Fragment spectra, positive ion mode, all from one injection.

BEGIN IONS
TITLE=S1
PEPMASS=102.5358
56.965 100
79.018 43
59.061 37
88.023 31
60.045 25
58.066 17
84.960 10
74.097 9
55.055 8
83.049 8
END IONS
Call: Not annotated. Elutes at 386 s.

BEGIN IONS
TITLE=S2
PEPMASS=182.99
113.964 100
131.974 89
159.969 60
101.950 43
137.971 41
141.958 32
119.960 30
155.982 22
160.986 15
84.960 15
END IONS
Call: Likely inorganic or metal-containing ion. Elutes at 395 s.

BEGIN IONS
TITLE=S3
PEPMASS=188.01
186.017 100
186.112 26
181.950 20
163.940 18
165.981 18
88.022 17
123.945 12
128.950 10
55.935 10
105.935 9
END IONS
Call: Likely inorganic or metal-containing ion. Elutes at 396 s.

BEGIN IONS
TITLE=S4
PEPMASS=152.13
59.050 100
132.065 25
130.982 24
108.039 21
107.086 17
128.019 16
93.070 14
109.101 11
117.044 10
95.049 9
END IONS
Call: Small ions: 109.101 C8H13+, 107.086 C8H11+, 93.070 C7H9+. Elutes at 388 s.

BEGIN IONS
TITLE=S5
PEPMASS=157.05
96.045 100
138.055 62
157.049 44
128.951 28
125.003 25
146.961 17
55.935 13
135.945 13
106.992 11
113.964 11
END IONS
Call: Small ions: 96.045 C5H6NO+. Elutes at 405 s.

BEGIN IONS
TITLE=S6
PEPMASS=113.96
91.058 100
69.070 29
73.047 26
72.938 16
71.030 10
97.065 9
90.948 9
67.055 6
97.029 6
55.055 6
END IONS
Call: Unassigned. Elutes at 397 s.

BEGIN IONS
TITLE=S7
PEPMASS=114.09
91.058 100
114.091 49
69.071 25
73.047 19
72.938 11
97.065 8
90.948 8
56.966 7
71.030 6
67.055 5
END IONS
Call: Small ions: 97.065 C6H9O+, 69.071 C5H9+, 67.055 C5H7+. Elutes at 403 s.

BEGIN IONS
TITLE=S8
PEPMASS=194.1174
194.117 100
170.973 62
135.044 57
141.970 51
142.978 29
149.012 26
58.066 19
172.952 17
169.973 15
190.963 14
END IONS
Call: Not annotated. Elutes at 390 s.

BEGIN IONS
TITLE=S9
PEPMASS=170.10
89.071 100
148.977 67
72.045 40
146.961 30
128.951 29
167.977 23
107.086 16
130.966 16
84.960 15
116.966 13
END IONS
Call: Small ions: 107.086 C8H11+, 89.071 C3H9N2O+. Elutes at 395 s.

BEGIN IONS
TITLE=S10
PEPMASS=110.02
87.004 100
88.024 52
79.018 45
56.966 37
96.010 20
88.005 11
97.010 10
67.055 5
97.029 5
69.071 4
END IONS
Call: Unknown. Elutes at 407 s.

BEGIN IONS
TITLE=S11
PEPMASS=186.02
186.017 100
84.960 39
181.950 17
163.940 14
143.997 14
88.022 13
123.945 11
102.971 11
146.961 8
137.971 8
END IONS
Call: Likely inorganic or metal-containing ion. Elutes at 393 s.

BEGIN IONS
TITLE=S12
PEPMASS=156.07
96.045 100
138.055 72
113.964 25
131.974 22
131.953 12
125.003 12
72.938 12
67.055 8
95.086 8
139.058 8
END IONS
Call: Small ions: 95.086 C7H11+. Elutes at 402 s.

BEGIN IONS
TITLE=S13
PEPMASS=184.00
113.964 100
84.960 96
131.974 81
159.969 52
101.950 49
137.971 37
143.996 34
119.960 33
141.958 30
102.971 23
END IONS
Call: Likely inorganic or metal-containing ion. Elutes at 391 s.

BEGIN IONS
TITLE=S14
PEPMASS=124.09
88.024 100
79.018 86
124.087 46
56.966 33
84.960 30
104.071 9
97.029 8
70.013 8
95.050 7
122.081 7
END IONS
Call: Small ions: 95.050 C6H7O+. Elutes at 391 s.

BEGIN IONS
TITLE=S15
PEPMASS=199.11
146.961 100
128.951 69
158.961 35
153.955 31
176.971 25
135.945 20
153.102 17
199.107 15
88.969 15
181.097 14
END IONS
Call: Not annotated. Elutes at 386 s.

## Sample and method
Source: Nostoc punctiforme
Instrument: Q Exactive
Study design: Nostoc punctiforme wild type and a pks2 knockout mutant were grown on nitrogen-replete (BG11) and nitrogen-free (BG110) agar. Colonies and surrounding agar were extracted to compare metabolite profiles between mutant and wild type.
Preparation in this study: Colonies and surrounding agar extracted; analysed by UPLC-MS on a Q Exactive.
Strain: ATCC 29133 (PCC 73102)
Medium: BG11 agar (with nitrogen)
Extract: colony and surrounding agar
Genotype: pks2 knockout
Title: Nostoc punctiforme ATCC 29133
